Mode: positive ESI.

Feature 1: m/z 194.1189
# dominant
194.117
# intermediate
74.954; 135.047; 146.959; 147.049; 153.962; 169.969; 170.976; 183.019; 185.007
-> Best ion formula, uncertain: C11H16NO2+. A better scan would help confirm this. Retention 0.5 min.

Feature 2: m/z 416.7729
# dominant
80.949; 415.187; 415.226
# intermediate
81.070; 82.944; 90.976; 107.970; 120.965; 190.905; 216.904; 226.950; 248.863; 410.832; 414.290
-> No annotation. Retention 13.6 min.

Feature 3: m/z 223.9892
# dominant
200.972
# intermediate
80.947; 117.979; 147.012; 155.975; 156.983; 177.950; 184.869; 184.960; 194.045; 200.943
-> Reads as inorganic or metal-containing ion. Estimated probability 0.80. Retention 12.2 min.

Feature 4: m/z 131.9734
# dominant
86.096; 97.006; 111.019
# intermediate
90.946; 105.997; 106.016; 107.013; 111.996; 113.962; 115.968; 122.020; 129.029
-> Mass differences fit H2O to 113.962. Retention 8.3 min.

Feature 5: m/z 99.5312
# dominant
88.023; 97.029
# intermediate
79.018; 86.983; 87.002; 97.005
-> Unassigned. Retention 7.2 min.

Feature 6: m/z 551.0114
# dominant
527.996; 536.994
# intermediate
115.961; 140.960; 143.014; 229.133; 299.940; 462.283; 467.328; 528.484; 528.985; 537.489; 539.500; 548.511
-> No confident match or formula. Retention 12.7 min.

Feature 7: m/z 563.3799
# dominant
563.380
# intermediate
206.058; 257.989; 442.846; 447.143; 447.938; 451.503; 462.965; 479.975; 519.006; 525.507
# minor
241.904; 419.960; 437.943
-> Best ion formula, uncertain: C26H57N2NaO7P+. This ion alone may not settle the call. Retention 5.4 min.

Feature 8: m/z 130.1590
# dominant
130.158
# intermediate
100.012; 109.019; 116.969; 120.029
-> Best ion formula, uncertain: C8H20N+. Retention 12.5 min.

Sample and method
Mass spectrometer: maXis
Sample: run type: blank
Study: CalTech murine model autism study
MassIVE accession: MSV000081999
